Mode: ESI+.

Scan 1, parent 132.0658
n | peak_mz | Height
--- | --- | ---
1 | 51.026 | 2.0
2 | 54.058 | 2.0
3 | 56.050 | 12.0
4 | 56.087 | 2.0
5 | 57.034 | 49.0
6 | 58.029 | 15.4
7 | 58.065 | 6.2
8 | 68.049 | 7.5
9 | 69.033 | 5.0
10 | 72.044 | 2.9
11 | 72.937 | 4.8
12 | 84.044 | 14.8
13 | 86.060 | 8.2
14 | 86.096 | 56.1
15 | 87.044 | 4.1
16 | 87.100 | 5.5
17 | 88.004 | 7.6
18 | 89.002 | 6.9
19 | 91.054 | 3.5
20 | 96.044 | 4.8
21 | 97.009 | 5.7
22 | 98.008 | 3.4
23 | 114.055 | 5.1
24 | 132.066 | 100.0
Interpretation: Ion C5H10NO3+, likely [M+H]+ of C5H9NO3; structure open. RT 4.6 min.
Structure candidates for C5H9NO3 [M+H]+, most likely first: [2-(hydroxymethyl)-4,5-dihydro-1,3-oxazol-4-yl]methanol, OCC1=NC(CO)CO1 7%; 2-(hydroxymethyl)-3,4-dihydro-2H-pyrrole-3,4-diol, OCC1N=CC(O)C1O 5%; something else 88%
Peak assignments: 132.066: C5H10NO3+ precursor; 114.055: C5H8NO2+; 96.044: C5H6NO+; 87.044: C4H7O2+; 86.060: C4H8NO+; 84.044: C4H6NO+; 72.044: C3H6NO+; 69.033: C4H5O+; 68.049: C4H6N+; 58.065: C3H8N+; 58.029: C2H4NO+; 57.034: C3H5O+; 56.050: C3H6N+

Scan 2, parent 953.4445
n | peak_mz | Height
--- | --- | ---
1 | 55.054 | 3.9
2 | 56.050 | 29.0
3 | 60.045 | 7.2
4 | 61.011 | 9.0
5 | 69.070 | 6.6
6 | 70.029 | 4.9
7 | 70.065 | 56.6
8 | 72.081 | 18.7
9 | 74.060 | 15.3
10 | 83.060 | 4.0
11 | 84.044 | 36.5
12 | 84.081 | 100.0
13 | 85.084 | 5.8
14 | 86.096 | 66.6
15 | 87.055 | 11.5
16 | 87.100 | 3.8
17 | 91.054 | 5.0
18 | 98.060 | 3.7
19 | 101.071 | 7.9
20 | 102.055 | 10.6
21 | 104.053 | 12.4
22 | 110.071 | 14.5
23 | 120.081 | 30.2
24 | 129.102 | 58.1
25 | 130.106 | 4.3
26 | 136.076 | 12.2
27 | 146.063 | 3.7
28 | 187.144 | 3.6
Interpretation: Low-mass fragments fit 136.076 C8H10NO+, 129.102 C6H13N2O+, 120.081 C8H10N+, 110.071 C5H8N3+, 102.055 C4H8NO2+, 101.071 C4H9N2O+, 91.054 C7H7+, 87.055 C3H7N2O+, 86.096 C5H12N+, 84.081 C5H10N+, 84.044 C4H6NO+, 74.060 C3H8NO+, 72.081 C4H10N+, 70.065 C4H8N+, 69.070 C5H9+, 60.045 C2H6NO+, 56.050 C3H6N+. Commonly read as 120.081 (phenylalanine immonium), 86.096 (leucine or isoleucine immonium), 84.081 (lysine or pipecolate immonium), though other structures fit. RT 4.8 min.

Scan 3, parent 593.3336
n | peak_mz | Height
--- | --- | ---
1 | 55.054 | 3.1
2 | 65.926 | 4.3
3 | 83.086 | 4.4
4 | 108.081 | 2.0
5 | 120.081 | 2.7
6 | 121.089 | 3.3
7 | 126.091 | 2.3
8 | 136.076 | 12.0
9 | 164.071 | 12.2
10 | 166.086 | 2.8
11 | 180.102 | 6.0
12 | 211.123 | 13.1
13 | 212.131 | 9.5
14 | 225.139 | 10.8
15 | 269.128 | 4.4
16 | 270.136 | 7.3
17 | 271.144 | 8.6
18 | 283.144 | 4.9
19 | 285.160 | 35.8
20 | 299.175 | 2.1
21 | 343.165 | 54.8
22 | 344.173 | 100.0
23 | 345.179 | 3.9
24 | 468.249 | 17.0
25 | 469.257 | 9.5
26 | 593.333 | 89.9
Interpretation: Ion C33H45N4O6+, likely [M+H]+ of C33H44N4O6; structure open. RT 4.8 min.
Structure candidates for C33H44N4O6 [M+H]+, most likely first: CCC1=C(C)C(CC2=NC(=Cc3[nH]c(CC4NC(=O)C(C)C4CC)c(C)c3CCC(=O)O)C(CCC(=O)O)=C2C)NC1=O (in silico) 17%; something else 83%
Peak assignments: 593.333: C33H45N4O6+ precursor; 468.249: C26H34N3O5+; 344.173: C19H24N2O4+•; 343.165: C19H23N2O4+; 285.160: C17H21N2O2+; 283.144: C17H19N2O2+; 271.144: C16H19N2O2+; 269.128: C16H17N2O2+; 225.139: C15H17N2+; 211.123: C14H15N2+; 180.102: C10H14NO2+; 164.071: C9H10NO2+; 136.076: C8H10NO+; 83.086: C6H11+

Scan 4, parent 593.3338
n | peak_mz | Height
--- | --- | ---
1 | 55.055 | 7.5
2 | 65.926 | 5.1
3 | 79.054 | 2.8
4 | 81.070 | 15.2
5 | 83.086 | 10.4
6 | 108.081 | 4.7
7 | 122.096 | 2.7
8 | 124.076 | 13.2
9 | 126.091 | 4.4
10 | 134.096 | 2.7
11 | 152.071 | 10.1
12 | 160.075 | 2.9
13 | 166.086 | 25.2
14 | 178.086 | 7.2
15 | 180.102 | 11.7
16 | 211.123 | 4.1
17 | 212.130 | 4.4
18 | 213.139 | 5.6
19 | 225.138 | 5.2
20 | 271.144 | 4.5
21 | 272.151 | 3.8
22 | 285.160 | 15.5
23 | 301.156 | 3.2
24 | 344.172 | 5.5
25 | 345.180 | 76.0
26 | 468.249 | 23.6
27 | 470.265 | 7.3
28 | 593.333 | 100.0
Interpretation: Tentatively Urobilinogen, CCC1=C(C)C(Cc2[nH]c(Cc3[nH]c(CC4NC(=O)C(C)=C4CC)c(C)c3CCC(=O)O)c(CCC(=O)O)c2C)NC1=O (C33H44N4O6, [M+H]+). Likely class: Tetrapyrroles and derivatives. RT 4.7 min.
Structure candidates for C33H44N4O6 [M+H]+, most likely first: Urobilinogen, CCC1=C(C)C(Cc2[nH]c(Cc3[nH]c(CC4NC(=O)C(C)=C4CC)c(C)c3CCC(=O)O)c(CCC(=O)O)c2C)NC1=O 52%; CCC1=C(C)C(Cc2[nH]c(Cc3[nH]c(CC4NC(=O)C(CC)=C4C)c(C)c3CCC(=O)O)c(CCC(=O)O)c2C)NC1=O 4%; something else 44%
Peak assignments: 593.333: C33H45N4O6+ precursor; 470.265: C26H36N3O5+; 468.249: C26H34N3O5+; 345.180: C19H25N2O4+; 301.156: C17H21N2O3+; 285.160: C17H21N2O2+; 271.144: C16H19N2O2+; 225.138: C15H17N2+; 213.139: C14H17N2+; 211.123: C14H15N2+; 180.102: C10H14NO2+; 178.086: C10H12NO2+; 166.086: C9H12NO2+; 152.071: C8H10NO2+; 126.091: C7H12NO+; 124.076: C7H10NO+; 108.081: C7H10N+; 83.086: C6H11+; 81.070: C6H9+; 55.055: C4H7+

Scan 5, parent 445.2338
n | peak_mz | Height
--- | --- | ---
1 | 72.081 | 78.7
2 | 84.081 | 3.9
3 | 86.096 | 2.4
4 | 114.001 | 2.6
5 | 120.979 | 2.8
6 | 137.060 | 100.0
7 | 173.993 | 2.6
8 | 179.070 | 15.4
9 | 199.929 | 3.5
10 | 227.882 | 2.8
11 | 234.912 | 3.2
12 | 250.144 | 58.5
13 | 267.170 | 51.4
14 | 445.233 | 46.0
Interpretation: Tentatively JBIR-94, COc1cc(CCC(=O)NCCCCNC(=O)CCc2ccc(O)c(OC)c2)ccc1O (C24H32N2O6, [M+H]+). Likely class: Phenols. RT 4.7 min.
Structure candidates for C24H32N2O6 [M+H]+, most likely first: JBIR-94, COc1cc(CCC(=O)NCCCCNC(=O)CCc2ccc(O)c(OC)c2)ccc1O 69%; something else 31%
Peak assignments: 445.233: C24H33N2O6+ precursor; 267.170: C14H23N2O3+; 250.144: C14H20NO3+; 179.070: C10H11O3+; 137.060: C8H9O2+; 72.081: C4H10N+

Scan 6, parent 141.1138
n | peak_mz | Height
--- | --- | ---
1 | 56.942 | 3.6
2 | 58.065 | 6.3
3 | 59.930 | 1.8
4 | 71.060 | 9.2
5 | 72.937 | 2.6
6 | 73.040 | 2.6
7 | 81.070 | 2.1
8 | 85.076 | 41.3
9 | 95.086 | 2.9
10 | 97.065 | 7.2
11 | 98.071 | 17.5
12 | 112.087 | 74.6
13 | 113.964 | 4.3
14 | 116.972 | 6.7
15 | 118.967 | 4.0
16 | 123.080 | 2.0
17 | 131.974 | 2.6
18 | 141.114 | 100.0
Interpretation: [M+H]+ of C6H12N4, probably Methenamine, C1N2CN3CN1CN(C2)C3. Likely class: Diazinanes. RT 4.7 min.
Structure candidates for C6H12N4 [M+H]+, most likely first: Methenamine, C1N2CN3CN1CN(C2)C3 87%; something else 13%
Peak assignments: 141.114: C6H13N4+ precursor; 112.087: C5H10N3+; 98.071: C4H8N3+; 85.076: C4H9N2+; 71.060: C3H7N2+; 58.065: C3H8N+

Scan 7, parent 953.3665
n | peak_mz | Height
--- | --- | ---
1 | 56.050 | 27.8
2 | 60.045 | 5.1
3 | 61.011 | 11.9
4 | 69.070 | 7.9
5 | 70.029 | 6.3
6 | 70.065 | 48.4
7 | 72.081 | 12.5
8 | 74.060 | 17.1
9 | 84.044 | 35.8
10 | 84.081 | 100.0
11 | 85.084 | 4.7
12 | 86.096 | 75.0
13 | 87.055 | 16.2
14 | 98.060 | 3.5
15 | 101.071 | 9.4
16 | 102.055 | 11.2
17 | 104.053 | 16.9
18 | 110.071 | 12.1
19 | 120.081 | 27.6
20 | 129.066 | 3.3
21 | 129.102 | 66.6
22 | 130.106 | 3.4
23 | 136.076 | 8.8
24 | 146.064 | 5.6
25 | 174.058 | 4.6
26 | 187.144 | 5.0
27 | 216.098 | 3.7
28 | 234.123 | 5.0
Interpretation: Low-mass fragments fit 136.076 C8H10NO+, 129.102 C6H13N2O+, 120.081 C8H10N+, 110.071 C5H8N3+, 102.055 C4H8NO2+, 101.071 C4H9N2O+, 87.055 C3H7N2O+, 86.096 C5H12N+, 84.081 C5H10N+, 84.044 C4H6NO+, 74.060 C3H8NO+, 72.081 C4H10N+, 70.065 C4H8N+, 70.029 C3H4NO+, 69.070 C5H9+, 60.045 C2H6NO+, 56.050 C3H6N+. Commonly read as 120.081 (phenylalanine immonium), 86.096 (leucine or isoleucine immonium), 84.081 (lysine or pipecolate immonium), though other structures fit. RT 4.7 min.

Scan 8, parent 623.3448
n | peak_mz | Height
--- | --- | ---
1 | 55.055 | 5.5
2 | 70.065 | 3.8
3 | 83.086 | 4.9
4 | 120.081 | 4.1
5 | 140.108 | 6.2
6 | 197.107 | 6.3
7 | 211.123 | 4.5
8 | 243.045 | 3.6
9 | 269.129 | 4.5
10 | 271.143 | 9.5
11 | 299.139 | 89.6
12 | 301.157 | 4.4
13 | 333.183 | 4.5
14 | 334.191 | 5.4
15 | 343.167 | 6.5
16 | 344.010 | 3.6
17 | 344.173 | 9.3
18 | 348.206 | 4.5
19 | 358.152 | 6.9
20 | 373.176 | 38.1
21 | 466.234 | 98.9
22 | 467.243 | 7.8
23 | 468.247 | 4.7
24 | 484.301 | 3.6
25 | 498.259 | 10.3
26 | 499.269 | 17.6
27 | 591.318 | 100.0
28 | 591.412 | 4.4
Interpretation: Ion C34H47N4O7+, likely [M+H]+ of C34H46N4O7; structure open. Likely class: Tetrapyrroles and derivatives. RT 4.8 min.
Peak assignments: 591.318: C33H43N4O6+; 499.269: C29H39O7+; 498.259: C27H36N3O6+; 467.243: C28H35O6+; 466.234: C26H32N3O5+; 373.176: C20H25N2O5+; 348.206: C22H26N3O+; 334.191: C21H24N3O+; 299.139: C17H19N2O3+; 271.143: C16H19N2O2+; 269.129: C16H17N2O2+; 211.123: C14H15N2+; 197.107: C13H13N2+; 140.108: C8H14NO+; 120.081: C8H10N+; 83.086: C6H11+; 55.055: C4H7+

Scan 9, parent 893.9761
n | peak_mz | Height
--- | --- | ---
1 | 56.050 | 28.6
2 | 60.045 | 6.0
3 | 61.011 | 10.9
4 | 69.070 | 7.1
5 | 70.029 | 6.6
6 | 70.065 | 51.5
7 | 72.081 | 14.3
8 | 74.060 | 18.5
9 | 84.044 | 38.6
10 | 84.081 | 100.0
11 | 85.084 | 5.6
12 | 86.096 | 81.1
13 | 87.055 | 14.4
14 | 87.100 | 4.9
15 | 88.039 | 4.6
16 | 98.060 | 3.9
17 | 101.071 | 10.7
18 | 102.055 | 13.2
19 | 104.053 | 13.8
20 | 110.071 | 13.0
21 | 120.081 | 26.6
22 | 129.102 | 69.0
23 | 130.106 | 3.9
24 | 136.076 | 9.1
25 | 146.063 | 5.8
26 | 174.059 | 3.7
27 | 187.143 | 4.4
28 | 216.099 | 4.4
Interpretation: Low-mass fragments fit 136.076 C8H10NO+, 129.102 C6H13N2O+, 120.081 C8H10N+, 110.071 C5H8N3+, 102.055 C4H8NO2+, 101.071 C4H9N2O+, 87.055 C3H7N2O+, 86.096 C5H12N+, 84.081 C5H10N+, 84.044 C4H6NO+, 74.060 C3H8NO+, 72.081 C4H10N+, 70.065 C4H8N+, 70.029 C3H4NO+, 69.070 C5H9+, 60.045 C2H6NO+, 56.050 C3H6N+. Commonly read as 120.081 (phenylalanine immonium), 86.096 (leucine or isoleucine immonium), 84.081 (lysine or pipecolate immonium), though other structures fit. RT 4.7 min.

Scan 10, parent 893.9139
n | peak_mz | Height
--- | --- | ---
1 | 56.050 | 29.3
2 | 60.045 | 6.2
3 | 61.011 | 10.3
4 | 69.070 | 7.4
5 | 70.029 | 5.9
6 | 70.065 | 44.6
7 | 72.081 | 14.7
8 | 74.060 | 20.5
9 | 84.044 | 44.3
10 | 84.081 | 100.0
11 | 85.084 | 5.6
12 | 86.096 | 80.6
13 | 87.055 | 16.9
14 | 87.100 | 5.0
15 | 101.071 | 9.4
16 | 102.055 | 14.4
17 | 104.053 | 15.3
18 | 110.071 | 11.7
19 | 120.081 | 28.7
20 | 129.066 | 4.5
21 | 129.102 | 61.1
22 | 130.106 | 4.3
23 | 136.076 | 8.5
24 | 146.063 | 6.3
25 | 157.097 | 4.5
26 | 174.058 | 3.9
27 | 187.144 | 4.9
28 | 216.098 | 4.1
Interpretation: Low-mass fragments fit 136.076 C8H10NO+, 129.102 C6H13N2O+, 120.081 C8H10N+, 110.071 C5H8N3+, 102.055 C4H8NO2+, 101.071 C4H9N2O+, 87.055 C3H7N2O+, 86.096 C5H12N+, 84.081 C5H10N+, 84.044 C4H6NO+, 74.060 C3H8NO+, 72.081 C4H10N+, 70.065 C4H8N+, 70.029 C3H4NO+, 69.070 C5H9+, 60.045 C2H6NO+, 56.050 C3H6N+. Commonly read as 120.081 (phenylalanine immonium), 86.096 (leucine or isoleucine immonium), 84.081 (lysine or pipecolate immonium), though other structures fit. RT 4.6 min.

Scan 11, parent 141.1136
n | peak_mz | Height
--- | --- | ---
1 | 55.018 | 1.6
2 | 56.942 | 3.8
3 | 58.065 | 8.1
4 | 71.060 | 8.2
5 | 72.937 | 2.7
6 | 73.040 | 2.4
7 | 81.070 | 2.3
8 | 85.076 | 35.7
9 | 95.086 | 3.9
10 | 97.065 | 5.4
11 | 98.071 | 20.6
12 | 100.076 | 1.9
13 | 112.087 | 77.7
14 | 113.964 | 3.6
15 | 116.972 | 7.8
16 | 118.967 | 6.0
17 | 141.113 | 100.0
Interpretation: [M+H]+ of C6H12N4, probably Methenamine, C1N2CN3CN1CN(C2)C3. Likely class: Diazinanes. RT 4.8 min.
Structure candidates for C6H12N4 [M+H]+, most likely first: Methenamine, C1N2CN3CN1CN(C2)C3 87%; something else 13%
Peak assignments: 141.113: C6H13N4+ precursor; 112.087: C5H10N3+; 98.071: C4H8N3+; 85.076: C4H9N2+; 71.060: C3H7N2+; 58.065: C3H8N+

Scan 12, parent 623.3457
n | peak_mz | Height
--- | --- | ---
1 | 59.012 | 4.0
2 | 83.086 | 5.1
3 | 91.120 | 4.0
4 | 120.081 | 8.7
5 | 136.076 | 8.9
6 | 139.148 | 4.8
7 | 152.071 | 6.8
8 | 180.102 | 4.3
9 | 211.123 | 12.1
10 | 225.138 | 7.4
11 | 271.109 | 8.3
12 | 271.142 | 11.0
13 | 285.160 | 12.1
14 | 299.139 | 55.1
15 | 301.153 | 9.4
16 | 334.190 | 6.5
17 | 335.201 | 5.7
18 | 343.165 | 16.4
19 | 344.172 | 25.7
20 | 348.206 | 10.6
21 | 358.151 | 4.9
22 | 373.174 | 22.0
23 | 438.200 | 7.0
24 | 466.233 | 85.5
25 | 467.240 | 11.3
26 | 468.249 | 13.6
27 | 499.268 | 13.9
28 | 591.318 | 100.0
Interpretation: Ion C34H47N4O7+, likely [M+H]+ of C34H46N4O7; structure open. Likely class: Tetrapyrroles and derivatives. RT 4.7 min.
Peak assignments: 591.318: C33H43N4O6+; 468.249: C26H34N3O5+; 467.240: C26H33N3O5+•; 466.233: C26H32N3O5+; 348.206: C22H26N3O+; 344.172: C19H24N2O4+•; 343.165: C19H23N2O4+; 335.201: C23H27O2+; 299.139: C17H19N2O3+; 285.160: C17H21N2O2+; 271.142: C13H21NO5+•; 225.138: C15H17N2+; 211.123: C14H15N2+; 180.102: C10H14NO2+; 152.071: C8H10NO2+; 139.148: C10H19+; 136.076: C8H10NO+; 120.081: C8H10N+; 83.086: C6H11+

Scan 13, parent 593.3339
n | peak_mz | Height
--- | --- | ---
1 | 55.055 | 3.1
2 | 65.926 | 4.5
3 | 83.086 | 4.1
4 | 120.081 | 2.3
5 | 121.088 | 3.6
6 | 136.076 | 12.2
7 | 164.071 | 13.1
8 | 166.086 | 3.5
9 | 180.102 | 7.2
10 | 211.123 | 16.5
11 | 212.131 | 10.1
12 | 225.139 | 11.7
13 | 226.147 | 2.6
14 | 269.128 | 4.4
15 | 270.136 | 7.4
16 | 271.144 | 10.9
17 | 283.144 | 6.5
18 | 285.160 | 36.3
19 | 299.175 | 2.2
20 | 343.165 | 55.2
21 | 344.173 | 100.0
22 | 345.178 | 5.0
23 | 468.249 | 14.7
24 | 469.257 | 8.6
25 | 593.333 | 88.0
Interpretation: Ion C33H45N4O6+, likely [M+H]+ of C33H44N4O6; structure open. RT 4.8 min.
Structure candidates for C33H44N4O6 [M+H]+, most likely first: CCC1=C(C)C(CC2=NC(=Cc3[nH]c(CC4NC(=O)C(C)C4CC)c(C)c3CCC(=O)O)C(CCC(=O)O)=C2C)NC1=O (in silico) 17%; something else 83%
Peak assignments: 593.333: C33H45N4O6+ precursor; 468.249: C26H34N3O5+; 344.173: C19H24N2O4+•; 343.165: C19H23N2O4+; 285.160: C17H21N2O2+; 283.144: C17H19N2O2+; 271.144: C16H19N2O2+; 269.128: C16H17N2O2+; 225.139: C15H17N2+; 212.131: C14H16N2+•; 211.123: C14H15N2+; 180.102: C10H14NO2+; 164.071: C9H10NO2+; 136.076: C8H10NO+; 83.086: C6H11+

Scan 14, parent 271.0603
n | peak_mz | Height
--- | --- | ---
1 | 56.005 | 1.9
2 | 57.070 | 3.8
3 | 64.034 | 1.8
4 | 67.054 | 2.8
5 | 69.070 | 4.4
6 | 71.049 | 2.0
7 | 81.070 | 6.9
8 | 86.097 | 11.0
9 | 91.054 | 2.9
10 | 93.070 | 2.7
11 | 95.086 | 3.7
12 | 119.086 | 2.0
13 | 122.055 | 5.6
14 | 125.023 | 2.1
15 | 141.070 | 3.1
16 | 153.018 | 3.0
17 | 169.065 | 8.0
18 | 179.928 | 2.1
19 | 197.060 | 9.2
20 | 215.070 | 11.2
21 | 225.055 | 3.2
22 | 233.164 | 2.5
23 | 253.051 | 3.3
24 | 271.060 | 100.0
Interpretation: Neutral losses: H2O to 253.051, CH2O2 to 225.055, C2H2O3 to 197.060. Low-mass fragments fit 141.070 C11H9+, 125.023 C6H5O3+, 91.054 C7H7+, 86.097 C5H12N+, 71.049 C4H7O+, 69.070 C5H9+, 67.054 C5H7+, 57.070 C4H9+. Commonly read as 91.054 (benzyl or tropylium), 86.097 (leucine or isoleucine immonium), though other structures fit. RT 4.7 min.

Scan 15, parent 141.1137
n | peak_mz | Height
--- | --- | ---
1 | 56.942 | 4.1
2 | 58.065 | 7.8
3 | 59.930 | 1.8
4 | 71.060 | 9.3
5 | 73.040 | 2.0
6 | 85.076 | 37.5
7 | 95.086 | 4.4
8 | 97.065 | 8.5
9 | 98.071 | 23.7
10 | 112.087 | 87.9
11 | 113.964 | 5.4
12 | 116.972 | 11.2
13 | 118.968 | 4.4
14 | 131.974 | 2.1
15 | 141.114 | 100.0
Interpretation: [M+H]+ of C6H12N4, probably Methenamine, C1N2CN3CN1CN(C2)C3. RT 4.8 min.
Structure candidates for C6H12N4 [M+H]+, most likely first: Methenamine, C1N2CN3CN1CN(C2)C3 87%; something else 13%
Peak assignments: 141.114: C6H13N4+ precursor; 112.087: C5H10N3+; 98.071: C4H8N3+; 85.076: C4H9N2+; 71.060: C3H7N2+; 58.065: C3H8N+

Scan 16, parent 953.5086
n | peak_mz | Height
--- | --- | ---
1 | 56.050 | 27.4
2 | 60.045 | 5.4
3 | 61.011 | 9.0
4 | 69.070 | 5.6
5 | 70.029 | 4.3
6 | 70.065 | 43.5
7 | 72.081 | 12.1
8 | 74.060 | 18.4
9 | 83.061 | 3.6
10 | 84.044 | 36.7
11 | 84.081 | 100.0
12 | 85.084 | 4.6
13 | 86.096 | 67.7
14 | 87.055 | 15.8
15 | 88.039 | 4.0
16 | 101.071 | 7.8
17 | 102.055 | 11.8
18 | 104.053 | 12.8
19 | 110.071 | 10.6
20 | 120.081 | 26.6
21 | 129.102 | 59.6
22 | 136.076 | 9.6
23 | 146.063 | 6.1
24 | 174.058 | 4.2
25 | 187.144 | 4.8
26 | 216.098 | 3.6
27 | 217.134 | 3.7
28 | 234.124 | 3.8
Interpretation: Low-mass fragments fit 136.076 C8H10NO+, 129.102 C6H13N2O+, 120.081 C8H10N+, 110.071 C5H8N3+, 102.055 C4H8NO2+, 101.071 C4H9N2O+, 87.055 C3H7N2O+, 86.096 C5H12N+, 84.081 C5H10N+, 84.044 C4H6NO+, 74.060 C3H8NO+, 72.081 C4H10N+, 70.065 C4H8N+, 69.070 C5H9+, 60.045 C2H6NO+, 56.050 C3H6N+. Commonly read as 120.081 (phenylalanine immonium), 86.096 (leucine or isoleucine immonium), 84.081 (lysine or pipecolate immonium), though other structures fit. RT 4.6 min.

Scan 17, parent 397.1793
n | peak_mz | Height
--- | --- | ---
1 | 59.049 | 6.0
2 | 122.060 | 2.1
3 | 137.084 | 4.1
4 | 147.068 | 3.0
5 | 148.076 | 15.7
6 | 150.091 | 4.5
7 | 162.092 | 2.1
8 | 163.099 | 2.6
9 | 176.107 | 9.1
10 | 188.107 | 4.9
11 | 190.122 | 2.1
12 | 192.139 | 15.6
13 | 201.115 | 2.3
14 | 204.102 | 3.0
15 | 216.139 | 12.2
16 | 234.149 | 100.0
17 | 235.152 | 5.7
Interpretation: Best ion formula, uncertain: C19H29N2O5S+. RT 4.8 min.
Peak assignments: 234.149: C14H20NO2+; 216.139: C14H18NO+; 192.139: C12H18NO+; 188.107: C12H14NO+; 176.107: C11H14NO+; 150.091: C9H12NO+; 148.076: C9H10NO+; 59.049: C3H7O+

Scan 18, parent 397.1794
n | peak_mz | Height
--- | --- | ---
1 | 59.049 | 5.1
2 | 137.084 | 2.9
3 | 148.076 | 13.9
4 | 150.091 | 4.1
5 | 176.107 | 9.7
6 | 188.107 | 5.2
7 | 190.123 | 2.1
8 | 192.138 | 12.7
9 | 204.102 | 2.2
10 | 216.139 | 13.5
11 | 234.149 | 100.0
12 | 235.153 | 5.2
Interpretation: Best ion formula, uncertain: C19H29N2O5S+. RT 4.7 min.
Peak assignments: 234.149: C14H20NO2+; 216.139: C14H18NO+; 192.138: C12H18NO+; 188.107: C12H14NO+; 176.107: C11H14NO+; 150.091: C9H12NO+; 148.076: C9H10NO+; 59.049: C3H7O+

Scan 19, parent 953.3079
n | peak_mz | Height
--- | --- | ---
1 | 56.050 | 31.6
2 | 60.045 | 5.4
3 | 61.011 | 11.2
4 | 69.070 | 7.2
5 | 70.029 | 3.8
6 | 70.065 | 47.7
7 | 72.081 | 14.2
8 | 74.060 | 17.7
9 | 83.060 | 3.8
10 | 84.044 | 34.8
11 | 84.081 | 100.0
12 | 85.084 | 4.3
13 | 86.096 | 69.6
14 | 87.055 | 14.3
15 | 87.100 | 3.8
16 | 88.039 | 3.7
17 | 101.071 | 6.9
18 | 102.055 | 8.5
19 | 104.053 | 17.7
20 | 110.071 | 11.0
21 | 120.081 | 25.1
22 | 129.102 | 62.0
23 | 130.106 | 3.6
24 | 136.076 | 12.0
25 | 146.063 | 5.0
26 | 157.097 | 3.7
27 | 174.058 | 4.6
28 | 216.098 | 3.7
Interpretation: Low-mass fragments fit 136.076 C8H10NO+, 129.102 C6H13N2O+, 120.081 C8H10N+, 110.071 C5H8N3+, 102.055 C4H8NO2+, 101.071 C4H9N2O+, 87.055 C3H7N2O+, 86.096 C5H12N+, 84.081 C5H10N+, 84.044 C4H6NO+, 74.060 C3H8NO+, 72.081 C4H10N+, 70.065 C4H8N+, 69.070 C5H9+, 60.045 C2H6NO+, 56.050 C3H6N+. Commonly read as 120.081 (phenylalanine immonium), 86.096 (leucine or isoleucine immonium), 84.081 (lysine or pipecolate immonium), though other structures fit. RT 4.7 min.

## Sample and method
Organism or sample type: Mus musculus
Instrument: Q Exactive
Method: Q Exactive
Strain: C57BL/6J
Material: feces
Title: Hyperglycemic Gut Antibiotic Resilience
Tags: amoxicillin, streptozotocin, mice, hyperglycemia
